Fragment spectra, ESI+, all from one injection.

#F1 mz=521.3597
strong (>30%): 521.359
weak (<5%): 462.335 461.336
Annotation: Best ion formula, uncertain: C32H50NaO4+. This scan alone may not settle the call. RT 8.7 min.

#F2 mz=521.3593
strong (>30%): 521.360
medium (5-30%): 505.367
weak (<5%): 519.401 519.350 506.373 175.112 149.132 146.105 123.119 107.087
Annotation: Composition C32H50NaO4+; not identified further. This scan alone may not settle the call. RT 8.7 min.

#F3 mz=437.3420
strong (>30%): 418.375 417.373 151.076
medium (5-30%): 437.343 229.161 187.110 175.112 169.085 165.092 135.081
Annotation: Best ion formula, uncertain: C30H45O2+. This scan alone may not settle the call. Some main peaks are unassigned, so the spectrum may be mixed. RT 8.6 min.

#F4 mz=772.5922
strong (>30%): 310.275 [C19H36NO2+] 292.264 [C19H34NO+] 280.263 [C18H34NO+]
medium (5-30%): 592.529 [C37H70NO4+] 574.520 [C37H68NO3+] 392.350 [C25H46NO2+] 300.290 [C18H38NO2+] 293.267 275.238 264.268 [C18H34N+]
Annotation: Probably HexCer 37:2;O4, C43H81NO10, as [M+H]+. RT 8.7 min.

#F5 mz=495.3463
strong (>30%): 435.325 [C30H43O2+ (loss of C2H4O2)]
medium (5-30%): 437.339 [C30H45O2+ (loss of C2H2O2)] 436.328 367.269 233.189 [C16H25O+] 216.110 215.107 [C14H15O2+] 187.109 175.109 163.149
Annotation: Best ion formula, uncertain: C32H47O4+. RT 8.5 min.

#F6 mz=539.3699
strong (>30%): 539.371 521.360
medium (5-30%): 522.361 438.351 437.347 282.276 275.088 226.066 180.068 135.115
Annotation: Best ion formula, uncertain: C32H52NaO5+. RT 8.7 min.

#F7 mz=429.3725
strong (>30%): 429.373 [C29H49O2+ precursor]
medium (5-30%): 411.363 [C29H47O+ (loss of H2O)] 393.350 [C29H45+ (loss of 2 H2O)] 175.113 [C12H15O+] 159.116 [C12H15+] 157.102 [C12H13+] 147.117 145.101 135.117 95.086 [C7H11+]
Annotation: C29H49O2+; most likely C29H48O2 as [M+H]+. No structure assigned. RT 8.6 min.
Ranked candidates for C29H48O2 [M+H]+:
- CCC(CCC(C)C1CCC2C3C(=O)C=C4CC(O)CCC4(C)C3CCC12C)C(C)C, p=15%
- none of these, p=85%

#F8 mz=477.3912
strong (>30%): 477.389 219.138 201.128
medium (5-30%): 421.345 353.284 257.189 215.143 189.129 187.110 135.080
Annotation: Small ions: 135.080 C9H11O+. Candidate ion formulas, none certain: C30H53O4+, score 0.19. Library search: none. RT 8.5 min.

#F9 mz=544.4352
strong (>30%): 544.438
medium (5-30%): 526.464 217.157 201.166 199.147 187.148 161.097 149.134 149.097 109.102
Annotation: Best ion formula, uncertain: C34H58NO4+. RT 8.7 min.

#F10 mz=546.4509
strong (>30%): 465.371 [C32H49O2+ (loss of C2H11NO2)] 423.362 405.352 277.181 [C17H25O3+] 217.158 [C15H21O+] 189.163 [C14H21+]
medium (5-30%): 424.366 406.354 191.180 [C14H23+] 121.102
Annotation: C34H60NO4+; most likely C34H56O4 as [M+NH4]+. No structure assigned. RT 8.7 min.

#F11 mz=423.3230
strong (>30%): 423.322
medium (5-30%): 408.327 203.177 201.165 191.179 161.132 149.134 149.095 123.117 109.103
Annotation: Composition C27H44NaO2+; not identified further. Another ion of the same compound would help confirm this. RT 8.6 min.

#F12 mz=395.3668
strong (>30%): 395.367 [C29H47+ precursor] 159.117 [C12H15+] 157.101 [C12H13+] 147.117 145.101 133.102 131.085 [C10H11+] 107.086 [C8H11+] 105.072
medium (5-30%): 161.133 [C12H17+]
Annotation: Best ion formula, uncertain: C29H47+. RT 8.5 min.
Ranked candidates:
- Ikshusterol, CCC(CCC(C)C1CCC2C3C(O)C=C4CC(O)CCC4(C)C3CCC12C)C(C)C as [M+H-2H2O]+, p=19%
- Stigmast-4-ene-3,6-diol, CCC(CCC(C)C1CCC2C3CC(O)C4=CC(O)CCC4(C)C3CCC12C)C(C)C as [M+H-2H2O]+, p=4%
- CCC(CCC(C)C1CCC2C3C=CC4=CC=CCC4(C)C3CCC12C)C(C)C as [M+H]+, p=4%
- none of these, p=73%

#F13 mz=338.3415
strong (>30%): 149.133 [C11H17+] 135.117 121.102 114.092 [C6H12NO+] 111.081 [C7H11O+] 107.086 [C8H11+] 100.077 97.102 [C7H13+] 97.065 [C6H9O+] 95.086 [C7H11+]
Annotation: A weak lead: FA 22:1 amide, C22H43NO, [M+H]+. RT 8.4 min.

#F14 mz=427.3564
strong (>30%): 427.357 [C29H47O2+ precursor]
medium (5-30%): 410.350 409.346 [C29H45O+ (loss of H2O)] 271.206 [C19H27O+] 175.111 [C12H15O+] 159.118 157.101 [C12H13+] 149.133 [C11H17+] 133.102 109.101 [C8H13+]
Annotation: C29H47O2+; most likely C29H46O2 as [M+H]+. No structure assigned. RT 8.5 min.

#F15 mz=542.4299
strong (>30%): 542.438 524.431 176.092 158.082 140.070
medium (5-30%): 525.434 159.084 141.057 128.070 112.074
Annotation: Small ions: 158.082 C7H12NO3+, 140.070 C7H10NO2+. No confident formula. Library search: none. RT 8.5 min.

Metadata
Organism or sample type: Atta texana
Instrument: maXis
Material: fungus garden
Method: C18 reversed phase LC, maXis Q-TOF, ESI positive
Extract: dichloromethane-methanol (2:1)
Setting: fungus garden layer D
Study: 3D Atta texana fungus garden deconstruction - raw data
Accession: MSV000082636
